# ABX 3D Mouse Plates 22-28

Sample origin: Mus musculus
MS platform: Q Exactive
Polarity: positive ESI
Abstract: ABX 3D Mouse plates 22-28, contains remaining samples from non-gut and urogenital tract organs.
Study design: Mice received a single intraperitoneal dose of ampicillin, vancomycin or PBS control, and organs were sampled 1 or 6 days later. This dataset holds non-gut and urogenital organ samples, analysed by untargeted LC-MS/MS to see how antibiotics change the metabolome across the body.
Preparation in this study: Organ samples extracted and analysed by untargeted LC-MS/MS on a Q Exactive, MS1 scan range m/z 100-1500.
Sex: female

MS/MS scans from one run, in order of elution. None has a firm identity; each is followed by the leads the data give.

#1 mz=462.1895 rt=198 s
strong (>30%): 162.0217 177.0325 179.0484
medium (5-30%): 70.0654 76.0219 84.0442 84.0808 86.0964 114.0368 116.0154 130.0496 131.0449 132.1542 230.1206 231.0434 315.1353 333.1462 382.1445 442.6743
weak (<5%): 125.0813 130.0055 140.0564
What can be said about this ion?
C19H32N3O8S+; most likely C19H31N3O8S as [M+H]+. No structure assigned. Likely class: Carboxylic acids and derivatives. Estimated probability 0.86.
Peaks: 70.0654 C4H8N+; 76.0219 C2H6NS+; 84.0442 C4H6NO+; 84.0808 C5H10N+; 86.0964 C5H12N+; 114.0368 C5H8NS+; 116.0154 C4H6NOS+; 130.0496 C5H8NO3+; 131.0449 C4H7N2O3+; 162.0217 C5H8NO3S+; 230.1206 C11H20NO2S+; 333.1462 C14H25N2O5S+

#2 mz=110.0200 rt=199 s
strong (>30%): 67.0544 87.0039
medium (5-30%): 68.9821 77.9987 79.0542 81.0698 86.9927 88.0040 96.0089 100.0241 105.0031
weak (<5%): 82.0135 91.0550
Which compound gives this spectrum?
Likely magnesium adduct ion: MgC2H4N3O+. A better scan would help confirm this. Estimated probability 0.89.

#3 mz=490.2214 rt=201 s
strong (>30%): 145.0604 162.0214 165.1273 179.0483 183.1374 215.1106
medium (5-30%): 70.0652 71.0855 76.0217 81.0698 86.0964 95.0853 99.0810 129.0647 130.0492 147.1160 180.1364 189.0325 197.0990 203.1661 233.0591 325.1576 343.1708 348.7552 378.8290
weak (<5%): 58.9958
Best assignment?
C21H36N3O8S+; most likely C21H35N3O8S as [M+H]+. No structure assigned. Likely class: Carboxylic acids and derivatives. Estimated probability 0.79.
Peaks: 58.9958 C2H3S+; 70.0652 C4H8N+; 71.0855 C5H11+; 76.0217 C2H6NS+; 81.0698 C6H9+; 86.0964 C5H12N+; 95.0853 C7H11+; 99.0810 C6H11O+; 129.0647 C5H9N2O2+; 130.0492 C5H8NO3+; 145.0604 C5H9N2O3+; 147.1160 C11H15+; 162.0214 C5H8NO3S+; 165.1273 C11H17O+; 183.1374 C11H19O2+; 197.0990 C11H17OS+; 215.1106 C11H19O2S+; 325.1576 C16H25N2O3S+; 343.1708 C19H25N3OS+•

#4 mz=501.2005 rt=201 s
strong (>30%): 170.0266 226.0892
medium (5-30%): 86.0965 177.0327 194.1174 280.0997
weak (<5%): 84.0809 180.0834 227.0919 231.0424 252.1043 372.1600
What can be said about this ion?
C21H33N4O8S+; most likely C21H32N4O8S as [M+H]+. No structure assigned. Estimated probability 0.87.
Peaks: 84.0809 C5H10N+; 86.0965 C5H12N+; 170.0266 C7H8NO2S+; 180.0834 C10H14NS+; 194.1174 C11H16NO2+; 226.0892 C11H16NO2S+; 231.0424 C8H11N2O4S+; 252.1043 C13H18NO2S+; 280.0997 C14H18NO3S+

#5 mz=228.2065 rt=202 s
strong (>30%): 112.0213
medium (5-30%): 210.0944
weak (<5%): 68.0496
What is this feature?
Tentative composition C12H26N3O+. A better scan would help confirm this. Some main peaks are unassigned, so the spectrum may be mixed.

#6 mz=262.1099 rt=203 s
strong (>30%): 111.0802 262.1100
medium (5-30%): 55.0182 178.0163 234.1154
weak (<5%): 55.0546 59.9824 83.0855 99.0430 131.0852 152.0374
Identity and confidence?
Precursor loses CO to 234.1154. Tentative formulas, best first: C11H20NO4S+ 0.86. If right, neutral C11H19NO4S, [M+H]+. Assuming C11H20NO4S+: fragment formulas: 234.1154 C10H20NO3S+, 178.0163 C5H8NO4S+, 152.0374 C4H10NO3S+, 131.0852 C10H11+, 111.0802 C7H11O+, 99.0430 C5H7O2+, 83.0855 C6H11+, 55.0546 C4H7+, 55.0182 C3H3O+.

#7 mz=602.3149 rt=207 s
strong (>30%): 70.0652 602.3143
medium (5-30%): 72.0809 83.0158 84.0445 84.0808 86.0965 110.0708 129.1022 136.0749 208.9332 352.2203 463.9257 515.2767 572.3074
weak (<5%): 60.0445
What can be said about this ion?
Low-mass fragments fit 129.1022 C6H13N2O+, 110.0708 C5H8N3+, 86.0965 C5H12N+, 84.0808 C5H10N+, 84.0445 C4H6NO+, 72.0809 C4H10N+, 70.0652 C4H8N+, 60.0445 C2H6NO+. Commonly read as 110.0708 (histidine immonium), 86.0965 (leucine or isoleucine immonium), 84.0808 (lysine or pipecolate immonium), though other structures fit.

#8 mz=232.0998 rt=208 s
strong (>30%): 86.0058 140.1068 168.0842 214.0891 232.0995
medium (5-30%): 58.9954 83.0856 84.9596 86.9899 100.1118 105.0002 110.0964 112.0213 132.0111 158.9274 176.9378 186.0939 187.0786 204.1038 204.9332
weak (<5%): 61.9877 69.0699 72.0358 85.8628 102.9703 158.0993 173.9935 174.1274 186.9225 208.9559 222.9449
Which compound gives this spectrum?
Tentative composition C10H18NO3S+. Estimated probability 0.66.
Peaks: 58.9954 C2H3S+; 69.0699 C5H9+; 83.0856 C6H11+; 86.0058 C3H4NS+; 86.9899 C3H3OS+; 100.1118 C6H14N+; 105.0002 C3H5O2S+; 110.0964 C7H12N+; 112.0213 C5H6NS+; 132.0111 C4H6NO2S+; 140.1068 C8H14NO+ (C2H4O2S lost); 158.0993 C8H16NS+ (C2H2O3 lost); 168.0842 C9H14NS+ (CH2O2 + H2O lost); 186.0939 C9H16NOS+ (CH2O2 lost); 187.0786 C9H15O2S+ (CH3NO lost); 214.0891 C10H16NO2S+ (H2O lost); 232.0995 C10H18NO3S+ precursor
Candidates for C10H17NO3S [M+H]+, with the chance of each: 17% CCCCCC(=O)C1NC(C(=O)O)CS1 (in silico); 83% something else

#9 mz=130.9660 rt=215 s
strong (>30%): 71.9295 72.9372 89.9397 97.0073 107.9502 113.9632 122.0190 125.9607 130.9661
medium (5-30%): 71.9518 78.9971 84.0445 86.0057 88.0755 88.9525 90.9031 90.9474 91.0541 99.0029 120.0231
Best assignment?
Likely iron adduct ion: FeC2H5NO2+. Estimated probability 0.97.

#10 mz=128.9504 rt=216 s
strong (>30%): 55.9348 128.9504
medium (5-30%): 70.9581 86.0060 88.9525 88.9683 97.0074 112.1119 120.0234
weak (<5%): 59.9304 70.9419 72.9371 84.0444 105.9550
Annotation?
Likely inorganic or metal-containing ion. Estimated probability 0.80.

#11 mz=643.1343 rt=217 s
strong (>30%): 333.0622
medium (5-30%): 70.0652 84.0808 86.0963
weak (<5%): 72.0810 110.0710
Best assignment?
Likely Sulfadimethoxine, COc1cc(NS(=O)(=O)c2ccc(N)cc2)nc(OC)n1 (C12H14N4O4S, [2M+Na]+). Another ion of the same compound would help confirm this. Estimated probability 0.74.
Peaks: 70.0652 C4H8N+; 72.0810 C4H10N+; 84.0808 C5H10N+; 86.0963 C5H12N+; 110.0710 C5H8N3+

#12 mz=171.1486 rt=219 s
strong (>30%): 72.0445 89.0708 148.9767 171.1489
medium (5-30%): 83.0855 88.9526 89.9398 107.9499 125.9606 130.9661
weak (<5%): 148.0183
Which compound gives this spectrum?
Tentatively 3-Cyclohexyl-1,1-dimethylurea, CN(C)C(=O)NC1CCCCC1 (C9H18N2O, [M+H]+). Estimated probability 0.59.
Peaks: 72.0445 C3H6NO+ (C6H13N lost); 83.0855 C6H11+ (C3H8N2O lost); 89.0708 C3H9N2O+ (C6H10 lost); 171.1489 C9H19N2O+ precursor
Candidates for C9H18N2O [M+H]+, with the chance of each: 59% 3-Cyclohexyl-1,1-dimethylurea, CN(C)C(=O)NC1CCCCC1; 41% something else

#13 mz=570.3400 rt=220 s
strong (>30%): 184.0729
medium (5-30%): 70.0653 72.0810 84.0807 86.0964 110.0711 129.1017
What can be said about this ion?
A weak lead: LPC 18:1;O3, C26H52NO10P, [M+H]+. A better scan would help confirm this. Estimated probability 0.82.
Peaks: 70.0653 C4H8N+; 72.0810 C4H10N+; 84.0807 C5H10N+; 86.0964 C5H12N+; 184.0729 C5H15NO4P+

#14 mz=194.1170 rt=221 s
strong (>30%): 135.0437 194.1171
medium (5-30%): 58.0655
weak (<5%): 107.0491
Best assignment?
Tentatively (4-carboxyphenyl)methyl-trimethylazanium, C[N+](C)(C)Cc1ccc(C(=O)O)cc1 (C11H16NO2, [M]+). Estimated probability 0.58.
Peaks: 58.0655 C3H8N+; 107.0491 C7H7O+ (C4H9NO lost); 135.0437 C8H7O2+ (C3H9N lost); 194.1171 C11H16NO2+ precursor
Candidates for C11H16NO2 [M]+, with the chance of each: 58% (4-carboxyphenyl)methyl-trimethylazanium, C[N+](C)(C)Cc1ccc(C(=O)O)cc1; 6% (3-carboxyphenyl)methyl-trimethylazanium, C[N+](C)(C)Cc1cccc(C(=O)O)c1; 36% something else

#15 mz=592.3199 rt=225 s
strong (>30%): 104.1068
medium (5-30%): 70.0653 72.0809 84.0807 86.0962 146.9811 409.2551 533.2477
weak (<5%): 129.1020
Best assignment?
Tentative composition C26H52NNaO10P+. Estimated probability 0.69.
Peaks: 70.0653 C4H8N+; 72.0809 C4H10N+; 84.0807 C5H10N+; 86.0962 C5H12N+; 104.1068 C5H14NO+; 146.9811 C2H5NaO4P+; 409.2551 C21H38NaO6+; 533.2477 C23H43NaO10P+ (C3H9N lost)

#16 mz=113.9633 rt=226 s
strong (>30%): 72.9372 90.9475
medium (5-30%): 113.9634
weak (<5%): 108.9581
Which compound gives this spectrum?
Likely inorganic or metal-containing ion. Estimated probability 0.80.
